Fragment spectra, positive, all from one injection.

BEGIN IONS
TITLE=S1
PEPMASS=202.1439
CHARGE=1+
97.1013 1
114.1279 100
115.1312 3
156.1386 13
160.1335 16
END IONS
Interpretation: Likely N-Acetylaminooctanoic acid, CCCCCCC(NC(C)=O)C(=O)O (C10H19NO3, [M+H]+). Likely class: Carboxylic acids and derivatives. Confidence 0.73. Elutes at 3.3 min.
Peak assignments: 160.1335 = C8H18NO2+ (loss of C2H2O); 156.1386 = C9H18NO+ (loss of CH2O2); 114.1279 = C7H16N+ (loss of C3H4O3)
Possible structures for C10H19NO3 [M+H]+ (probability): N-Acetylaminooctanoic acid, CCCCCCC(NC(C)=O)C(=O)O: 73%; something else: 27%

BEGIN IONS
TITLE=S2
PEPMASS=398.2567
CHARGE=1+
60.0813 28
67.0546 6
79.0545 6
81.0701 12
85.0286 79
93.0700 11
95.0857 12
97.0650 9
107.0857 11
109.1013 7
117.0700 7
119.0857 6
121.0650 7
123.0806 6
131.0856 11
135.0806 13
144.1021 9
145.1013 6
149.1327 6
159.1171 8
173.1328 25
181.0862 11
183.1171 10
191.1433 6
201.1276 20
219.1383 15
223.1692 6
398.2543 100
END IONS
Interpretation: Ion formula probably C21H36NO6+. Confidence 0.74. Elutes at 3.3 min.
Peak assignments: 398.2543 = C21H36NO6+ (precursor); 223.1692 = C14H23O2+ (loss of C7H13NO4); 219.1383 = C14H19O2+ (loss of C7H17NO4); 201.1276 = C14H17O+ (loss of C7H19NO5); 191.1433 = C13H19O+; 183.1171 = C14H15+; 181.0862 = C10H13O3+; 173.1328 = C13H17+; 159.1171 = C12H15+; 149.1327 = C11H17+; 145.1013 = C11H13+; 144.1021 = C7H14NO2+; 135.0806 = C9H11O+; 131.0856 = C10H11+; 123.0806 = C8H11O+; 121.0650 = C8H9O+; 119.0857 = C9H11+; 117.0700 = C9H9+; 109.1013 = C8H13+; 107.0857 = C8H11+; 97.0650 = C6H9O+; 95.0857 = C7H11+; 93.0700 = C7H9+; 85.0286 = C4H5O2+; 81.0701 = C6H9+; 79.0545 = C6H7+; 67.0546 = C5H7+; 60.0813 = C3H10N+

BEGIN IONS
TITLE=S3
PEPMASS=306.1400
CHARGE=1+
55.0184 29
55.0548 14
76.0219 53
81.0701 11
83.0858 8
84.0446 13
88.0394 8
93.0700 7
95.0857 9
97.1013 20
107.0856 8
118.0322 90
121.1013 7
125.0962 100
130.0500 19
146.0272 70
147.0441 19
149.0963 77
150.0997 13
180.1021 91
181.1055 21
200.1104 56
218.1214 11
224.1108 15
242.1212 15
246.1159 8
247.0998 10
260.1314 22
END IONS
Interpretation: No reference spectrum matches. Formula: undetermined. Fragments with one fitting formula: 97.1013 C7H13+, 95.0857 C7H11+, 93.0700 C7H9+, 88.0394 C3H6NO2+, 84.0446 C4H6NO+, 83.0858 C6H11+, 81.0701 C6H9+, 55.0548 C4H7+, 55.0184 C3H3O+. Elutes at 3.3 min.

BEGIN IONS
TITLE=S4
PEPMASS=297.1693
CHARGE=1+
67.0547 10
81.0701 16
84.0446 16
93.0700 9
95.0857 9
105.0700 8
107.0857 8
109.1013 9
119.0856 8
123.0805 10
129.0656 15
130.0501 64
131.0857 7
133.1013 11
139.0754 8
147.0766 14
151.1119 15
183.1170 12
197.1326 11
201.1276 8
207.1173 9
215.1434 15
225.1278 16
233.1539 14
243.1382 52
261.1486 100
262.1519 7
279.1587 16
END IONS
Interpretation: Ion formula probably C16H25O5+. This ion alone may not settle the call. Confidence 0.89. Elutes at 3.4 min.
Peak assignments: 279.1587 = C16H23O4+ (loss of H2O); 261.1486 = C16H21O3+ (loss of 2 H2O); 243.1382 = C16H19O2+ (loss of 3 H2O); 233.1539 = C15H21O2+ (loss of CH2O2 + H2O); 225.1278 = C16H17O+ (loss of H8O4); 215.1434 = C15H19O+ (loss of CH6O4); 207.1173 = C16H15+ (loss of H10O5); 201.1276 = C14H17O+ (loss of C2H8O4); 197.1326 = C15H17+ (loss of CH8O5); 183.1170 = C14H15+ (loss of C2H10O5); 151.1119 = C10H15O+ (loss of C6H10O4); 139.0754 = C8H11O2+ (loss of C8H14O3); 133.1013 = C10H13+ (loss of C6H12O5); 131.0857 = C10H11+ (loss of C6H14O5); 123.0805 = C8H11O+ (loss of C8H14O4); 119.0856 = C9H11+ (loss of C7H14O5); 109.1013 = C8H13+ (loss of C8H12O5); 107.0857 = C8H11+ (loss of C8H14O5); 105.0700 = C8H9+ (loss of C8H16O5); 95.0857 = C7H11+; 93.0700 = C7H9+; 81.0701 = C6H9+; 67.0547 = C5H7+

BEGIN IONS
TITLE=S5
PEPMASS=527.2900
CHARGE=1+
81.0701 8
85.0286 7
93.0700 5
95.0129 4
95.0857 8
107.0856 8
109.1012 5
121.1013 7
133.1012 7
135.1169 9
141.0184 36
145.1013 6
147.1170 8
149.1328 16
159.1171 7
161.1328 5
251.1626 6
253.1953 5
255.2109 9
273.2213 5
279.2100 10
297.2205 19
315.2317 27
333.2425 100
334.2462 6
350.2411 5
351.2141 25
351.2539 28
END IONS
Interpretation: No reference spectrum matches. Formula: undetermined. Fragments with one fitting formula: 159.1171 C12H15+, 149.1328 C11H17+, 147.1170 C11H15+, 145.1013 C11H13+, 135.1169 C10H15+, 133.1012 C10H13+, 121.1013 C9H13+, 109.1012 C8H13+, 107.0856 C8H11+, 95.0857 C7H11+, 93.0700 C7H9+, 85.0286 C4H5O2+, 81.0701 C6H9+. Elutes at 3.4 min.

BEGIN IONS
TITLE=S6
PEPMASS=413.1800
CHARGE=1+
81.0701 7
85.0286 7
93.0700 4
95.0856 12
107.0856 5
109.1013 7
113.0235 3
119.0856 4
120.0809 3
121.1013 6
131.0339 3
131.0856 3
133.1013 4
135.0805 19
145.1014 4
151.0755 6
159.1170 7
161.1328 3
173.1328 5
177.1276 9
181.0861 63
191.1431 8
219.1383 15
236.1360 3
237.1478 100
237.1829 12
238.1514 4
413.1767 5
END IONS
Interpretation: Likely formula C18H30O9 ([M+Na]+, ion C18H30NaO9+). This ion alone may not settle the call. Confidence 0.75. Elutes at 3.4 min.
Peak assignments: 413.1767 = C18H30NaO9+ (precursor); 237.1829 = C13H26NaO2+ (loss of C5H4O7); 219.1383 = C14H19O2+ (loss of C4H11NaO7); 191.1431 = C13H19O+; 181.0861 = C10H13O3+; 177.1276 = C12H17O+; 173.1328 = C13H17+; 159.1170 = C12H15+; 151.0755 = C9H11O2+; 135.0805 = C9H11O+; 133.1013 = C10H13+; 121.1013 = C9H13+; 109.1013 = C8H13+; 107.0856 = C8H11+; 95.0856 = C7H11+; 93.0700 = C7H9+; 85.0286 = C4H5O2+; 81.0701 = C6H9+

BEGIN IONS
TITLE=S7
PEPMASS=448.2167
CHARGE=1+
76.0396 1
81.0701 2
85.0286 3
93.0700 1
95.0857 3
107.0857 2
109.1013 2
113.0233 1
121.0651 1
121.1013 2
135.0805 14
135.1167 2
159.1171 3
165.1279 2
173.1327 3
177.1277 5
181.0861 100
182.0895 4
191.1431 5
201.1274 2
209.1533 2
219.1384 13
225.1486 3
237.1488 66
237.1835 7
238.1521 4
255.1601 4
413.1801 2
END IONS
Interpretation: Ion formula probably C20H34NO10+. Confidence 0.57. Elutes at 3.4 min.
Peak assignments: 255.1601 = C14H23O4+ (loss of C6H11NO6); 237.1488 = C14H21O3+; 219.1384 = C14H19O2+; 191.1431 = C13H19O+; 181.0861 = C10H13O3+; 177.1277 = C12H17O+; 135.0805 = C9H11O+

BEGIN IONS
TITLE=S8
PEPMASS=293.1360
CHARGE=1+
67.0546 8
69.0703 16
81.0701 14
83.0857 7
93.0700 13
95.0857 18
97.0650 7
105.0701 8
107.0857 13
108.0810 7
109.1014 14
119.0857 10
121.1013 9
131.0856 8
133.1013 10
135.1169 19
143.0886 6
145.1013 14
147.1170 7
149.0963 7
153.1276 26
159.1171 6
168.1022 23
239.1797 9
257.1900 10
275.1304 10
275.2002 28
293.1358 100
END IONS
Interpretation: Ion formula probably C14H22NaO5+. A better scan would help confirm this. Confidence 0.72. Elutes at 3.4 min.
Peak assignments: 293.1358 = C14H22NaO5+ (precursor); 159.1171 = C12H15+ (loss of C2H7NaO5); 153.1276 = C10H17O+ (loss of C4H5NaO4); 149.0963 = C10H13O+ (loss of C4H9NaO4); 147.1170 = C11H15+ (loss of C3H7NaO5); 145.1013 = C11H13+ (loss of C3H9NaO5); 135.1169 = C10H15+ (loss of C4H7NaO5); 133.1013 = C10H13+ (loss of C4H9NaO5); 131.0856 = C10H11+ (loss of C4H11NaO5); 121.1013 = C9H13+ (loss of C5H9NaO5); 119.0857 = C9H11+ (loss of C5H11NaO5); 109.1014 = C8H13+ (loss of C6H9NaO5); 107.0857 = C8H11+ (loss of C6H11NaO5); 105.0701 = C8H9+ (loss of C6H13NaO5); 97.0650 = C6H9O+ (loss of C8H13NaO4); 95.0857 = C7H11+ (loss of C7H11NaO5); 93.0700 = C7H9+; 83.0857 = C6H11+; 81.0701 = C6H9+; 69.0703 = C5H9+; 67.0546 = C5H7+

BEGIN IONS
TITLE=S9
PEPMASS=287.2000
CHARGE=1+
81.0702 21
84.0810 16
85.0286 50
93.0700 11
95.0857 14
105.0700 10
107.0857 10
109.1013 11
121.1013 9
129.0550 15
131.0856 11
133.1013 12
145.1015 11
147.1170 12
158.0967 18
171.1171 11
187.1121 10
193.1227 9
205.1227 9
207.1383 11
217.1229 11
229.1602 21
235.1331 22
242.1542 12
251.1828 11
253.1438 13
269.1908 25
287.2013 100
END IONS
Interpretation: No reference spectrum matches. Formula: undetermined. Mass differences fit H2O to 269.1908. Fragments with one fitting formula: 171.1171 C13H15+, 147.1170 C11H15+, 145.1015 C11H13+, 133.1013 C10H13+, 131.0856 C10H11+, 121.1013 C9H13+, 109.1013 C8H13+, 107.0857 C8H11+, 105.0700 C8H9+, 95.0857 C7H11+, 93.0700 C7H9+, 85.0286 C4H5O2+, 84.0810 C5H10N+, 81.0702 C6H9+. Commonly read as 84.0810 (lysine or pipecolate immonium), though other structures fit. Elutes at 3.4 min.

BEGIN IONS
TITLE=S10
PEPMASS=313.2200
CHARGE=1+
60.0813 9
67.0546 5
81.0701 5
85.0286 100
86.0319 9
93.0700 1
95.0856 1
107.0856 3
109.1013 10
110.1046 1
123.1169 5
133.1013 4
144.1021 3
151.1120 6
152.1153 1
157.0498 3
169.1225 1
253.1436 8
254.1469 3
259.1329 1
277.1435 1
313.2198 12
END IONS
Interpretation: The ion is C17H30NO4+. The selected precursor is its M+1 isotope peak. Confidence 0.91. Elutes at 3.4 min.

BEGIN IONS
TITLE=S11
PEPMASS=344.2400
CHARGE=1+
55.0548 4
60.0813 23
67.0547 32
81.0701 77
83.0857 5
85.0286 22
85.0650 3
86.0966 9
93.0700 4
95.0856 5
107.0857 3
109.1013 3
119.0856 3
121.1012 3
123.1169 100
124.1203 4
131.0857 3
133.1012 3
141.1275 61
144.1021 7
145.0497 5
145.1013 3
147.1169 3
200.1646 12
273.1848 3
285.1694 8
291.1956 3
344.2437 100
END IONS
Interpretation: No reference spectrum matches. Formula: undetermined. Fragments with one fitting formula: 123.1169 C9H15+, 95.0856 C7H11+, 86.0966 C5H12N+, 85.0286 C4H5O2+, 81.0701 C6H9+, 67.0547 C5H7+, 60.0813 C3H10N+. Commonly read as 85.0286 (the acylcarnitine marker), though other structures fit. Elutes at 3.4 min.

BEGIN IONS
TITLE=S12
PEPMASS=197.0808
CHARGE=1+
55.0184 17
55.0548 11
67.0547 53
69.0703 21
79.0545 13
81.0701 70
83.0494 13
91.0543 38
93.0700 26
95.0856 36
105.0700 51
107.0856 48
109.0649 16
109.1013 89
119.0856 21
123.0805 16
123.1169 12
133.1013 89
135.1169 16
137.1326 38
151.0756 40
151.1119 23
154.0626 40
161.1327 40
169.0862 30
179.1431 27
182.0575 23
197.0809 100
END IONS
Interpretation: The ion is C10H13O4+. Confidence 1.00. Elutes at 3.4 min.
Peak assignments: 197.0809 = C10H13O4+ (precursor); 182.0575 = C9H10O4+•; 169.0862 = C9H13O3+ (loss of CO); 154.0626 = C8H10O3+•; 151.0756 = C9H11O2+ (loss of CH2O2); 123.0805 = C8H11O+ (loss of C2H2O3); 119.0856 = C9H11+ (loss of CH2O4); 109.1013 = C8H13+ (loss of C2O4); 109.0649 = C7H9O+ (loss of C3H4O3); 107.0856 = C8H11+ (loss of C2H2O4); 105.0700 = C8H9+ (loss of C2H4O4); 95.0856 = C7H11+ (loss of C3H2O4); 93.0700 = C7H9+ (loss of C3H4O4); 91.0543 = C7H7+ (loss of C3H6O4); 83.0494 = C5H7O+ (loss of C5H6O3); 81.0701 = C6H9+ (loss of C4H4O4); 79.0545 = C6H7+ (loss of C4H6O4); 69.0703 = C5H9+ (loss of C5H4O4); 67.0547 = C5H7+ (loss of C5H6O4); 55.0548 = C4H7+ (loss of C6H6O4); 55.0184 = C3H3O+ (loss of C7H10O3)

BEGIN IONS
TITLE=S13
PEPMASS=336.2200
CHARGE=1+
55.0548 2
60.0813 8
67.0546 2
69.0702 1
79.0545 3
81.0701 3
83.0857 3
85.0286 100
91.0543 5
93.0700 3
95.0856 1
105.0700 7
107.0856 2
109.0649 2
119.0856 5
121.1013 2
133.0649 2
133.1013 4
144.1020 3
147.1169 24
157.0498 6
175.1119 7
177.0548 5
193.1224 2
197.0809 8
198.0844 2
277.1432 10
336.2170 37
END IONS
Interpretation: Ion formula probably C19H30NO4+. Confidence 0.80. Elutes at 3.4 min.
Peak assignments: 336.2170 = C19H30NO4+ (precursor); 277.1432 = C16H21O4+ (loss of C3H9N); 197.0809 = C10H13O4+ (loss of C9H17N); 177.0548 = C10H9O3+ (loss of C9H21NO); 175.1119 = C12H15O+ (loss of C7H15NO3); 157.0498 = C7H9O4+ (loss of C12H21N); 147.1169 = C11H15+ (loss of C8H15NO4); 119.0856 = C9H11+; 105.0700 = C8H9+; 91.0543 = C7H7+; 85.0286 = C4H5O2+; 60.0813 = C3H10N+

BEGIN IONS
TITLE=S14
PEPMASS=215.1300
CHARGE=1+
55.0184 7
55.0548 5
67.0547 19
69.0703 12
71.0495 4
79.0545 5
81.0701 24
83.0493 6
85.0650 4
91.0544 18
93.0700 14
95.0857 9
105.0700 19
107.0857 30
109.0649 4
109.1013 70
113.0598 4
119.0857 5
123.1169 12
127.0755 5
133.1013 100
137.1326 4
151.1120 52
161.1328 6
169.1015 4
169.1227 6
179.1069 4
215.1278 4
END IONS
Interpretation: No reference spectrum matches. Formula: undetermined. Fragments with one fitting formula: 161.1328 C12H17+, 123.1169 C9H15+, 109.1013 C8H13+, 107.0857 C8H11+, 95.0857 C7H11+, 93.0700 C7H9+, 81.0701 C6H9+, 69.0703 C5H9+, 67.0547 C5H7+, 55.0548 C4H7+, 55.0184 C3H3O+. Elutes at 3.4 min.

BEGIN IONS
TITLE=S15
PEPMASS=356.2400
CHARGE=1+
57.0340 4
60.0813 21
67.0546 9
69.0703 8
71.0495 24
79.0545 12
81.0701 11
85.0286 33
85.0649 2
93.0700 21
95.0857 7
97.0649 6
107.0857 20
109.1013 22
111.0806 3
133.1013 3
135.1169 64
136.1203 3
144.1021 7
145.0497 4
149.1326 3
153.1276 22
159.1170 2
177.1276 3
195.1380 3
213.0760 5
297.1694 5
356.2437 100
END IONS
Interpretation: Ion formula probably C17H35NNaO5+. This ion alone may not settle the call. Confidence 0.74. Elutes at 3.5 min.
Peak assignments: 356.2437 = C17H35NNaO5+ (precursor); 297.1694 = C14H26NaO5+ (loss of C3H9N); 195.1380 = C12H19O2+ (loss of C5H16NNaO3); 177.1276 = C12H17O+ (loss of C5H18NNaO4); 153.1276 = C10H17O+; 149.1326 = C11H17+; 145.0497 = C6H9O4+; 144.1021 = C7H14NO2+; 135.1169 = C10H15+; 133.1013 = C10H13+; 111.0806 = C7H11O+; 109.1013 = C8H13+; 107.0857 = C8H11+; 97.0649 = C6H9O+; 95.0857 = C7H11+; 93.0700 = C7H9+; 85.0286 = C4H5O2+; 81.0701 = C6H9+; 79.0545 = C6H7+; 71.0495 = C4H7O+; 69.0703 = C5H9+; 67.0546 = C5H7+; 60.0813 = C3H10N+; 57.0340 = C3H5O+

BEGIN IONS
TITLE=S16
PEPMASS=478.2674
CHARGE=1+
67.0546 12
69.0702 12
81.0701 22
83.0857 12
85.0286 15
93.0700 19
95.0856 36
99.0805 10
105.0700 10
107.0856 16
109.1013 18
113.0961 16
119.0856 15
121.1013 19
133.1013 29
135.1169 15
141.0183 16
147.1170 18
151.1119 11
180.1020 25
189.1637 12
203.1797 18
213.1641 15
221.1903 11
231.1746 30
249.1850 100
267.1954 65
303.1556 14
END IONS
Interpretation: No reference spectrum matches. Ranked ion formulas (unconfirmed): C22H40NO10+ (96% of fragment height). Fragments with one fitting formula: 147.1170 C11H15+, 135.1169 C10H15+, 133.1013 C10H13+, 121.1013 C9H13+, 119.0856 C9H11+, 109.1013 C8H13+, 107.0856 C8H11+, 105.0700 C8H9+, 95.0856 C7H11+, 93.0700 C7H9+, 85.0286 C4H5O2+, 83.0857 C6H11+, 81.0701 C6H9+, 69.0702 C5H9+, 67.0546 C5H7+. Elutes at 3.5 min.

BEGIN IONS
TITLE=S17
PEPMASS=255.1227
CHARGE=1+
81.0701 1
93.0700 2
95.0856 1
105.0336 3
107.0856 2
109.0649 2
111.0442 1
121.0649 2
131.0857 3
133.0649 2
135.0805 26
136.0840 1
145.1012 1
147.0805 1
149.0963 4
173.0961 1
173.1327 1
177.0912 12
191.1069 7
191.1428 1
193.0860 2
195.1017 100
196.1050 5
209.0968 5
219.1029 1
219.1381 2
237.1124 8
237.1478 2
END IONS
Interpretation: Tentatively 3,4-dimethyl-5-carboxyethyl-2-furanbutanoic acid, Cc1c(CCCC(=O)O)oc(CCC(=O)O)c1C or a related isomer (C13H18O5, [M+H]+). Confidence 0.51. Elutes at 3.5 min.
Peak assignments: 237.1124 = C13H17O4+ (loss of H2O); 195.1017 = C11H15O3+ (loss of C2H4O2); 191.1069 = C12H15O2+ (loss of CH2O2 + H2O); 177.0912 = C11H13O2+ (loss of C2H6O3); 135.0805 = C9H11O+ (loss of C4H8O4)
Possible structures for C13H18O5 [M+H]+ (probability): 3,4-dimethyl-5-carboxyethyl-2-furanbutanoic acid, Cc1c(CCCC(=O)O)oc(CCC(=O)O)c1C: 33%; 4-methyl-5-carboxyethyl-2-furanpentanoic acid, Cc1cc(CCCCC(=O)O)oc1CCC(=O)O: 19%; something else: 48%

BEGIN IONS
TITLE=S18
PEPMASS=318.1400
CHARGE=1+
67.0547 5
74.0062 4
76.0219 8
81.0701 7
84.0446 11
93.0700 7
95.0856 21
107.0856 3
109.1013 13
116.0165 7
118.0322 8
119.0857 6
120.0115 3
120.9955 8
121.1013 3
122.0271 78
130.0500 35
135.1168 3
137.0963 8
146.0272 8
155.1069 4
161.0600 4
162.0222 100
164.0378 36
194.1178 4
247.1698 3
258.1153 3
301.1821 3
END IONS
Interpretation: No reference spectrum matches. Formula: undetermined. Fragments with one fitting formula: 109.1013 C8H13+, 95.0856 C7H11+, 93.0700 C7H9+, 84.0446 C4H6NO+, 81.0701 C6H9+. Elutes at 3.5 min.

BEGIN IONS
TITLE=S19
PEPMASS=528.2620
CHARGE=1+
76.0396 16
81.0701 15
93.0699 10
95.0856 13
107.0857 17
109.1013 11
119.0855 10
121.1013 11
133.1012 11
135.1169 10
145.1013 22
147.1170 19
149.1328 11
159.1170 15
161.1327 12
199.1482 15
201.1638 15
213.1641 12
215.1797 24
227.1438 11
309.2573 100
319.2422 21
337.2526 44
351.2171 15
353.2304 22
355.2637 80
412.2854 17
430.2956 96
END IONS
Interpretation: Likely formula C26H41NO8S ([M+H]+, ion C26H42NO8S+). Likely class: Steroids and steroid derivatives. Confidence 0.83. Elutes at 3.5 min.
Peak assignments: 430.2956 = C26H40NO4+ (loss of H2O4S); 355.2637 = C24H35O2+ (loss of C2H7NO6S); 353.2304 = C24H33S+ (loss of C2H9NO8); 351.2171 = C20H31O5+ (loss of C6H11NO3S); 337.2526 = C24H33O+ (loss of C2H9NO7S); 319.2422 = C24H31+; 309.2573 = C23H33+; 227.1438 = C16H19O+; 215.1797 = C16H23+; 213.1641 = C16H21+; 201.1638 = C15H21+; 199.1482 = C15H19+; 161.1327 = C12H17+; 159.1170 = C12H15+; 149.1328 = C11H17+; 147.1170 = C11H15+; 145.1013 = C11H13+; 135.1169 = C10H15+; 133.1012 = C10H13+; 121.1013 = C9H13+; 119.0855 = C9H11+; 109.1013 = C8H13+; 107.0857 = C8H11+; 95.0856 = C7H11+; 93.0699 = C7H9+; 81.0701 = C6H9+; 76.0396 = C2H6NO2+
Possible structures for C26H41NO8S [M+H]+ (probability): CC(CCC(=O)NCC(=O)O)C1CCC2C3CCC4CC(OS(=O)(=O)O)CCC4(C)C3CC(=O)C12C (in silico): 12%; something else: 88%

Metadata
Organism or sample type: Homo sapiens
Mass spectrometer: Q Exactive
Study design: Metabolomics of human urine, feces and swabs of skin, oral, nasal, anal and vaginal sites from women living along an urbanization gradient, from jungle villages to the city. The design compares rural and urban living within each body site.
Extract: methanol
Clinical group: healthy
Material: urine
Method: C18 positive ESI, Q Exactive
Dataset: Amerindians UrbanizationGradient
Accession: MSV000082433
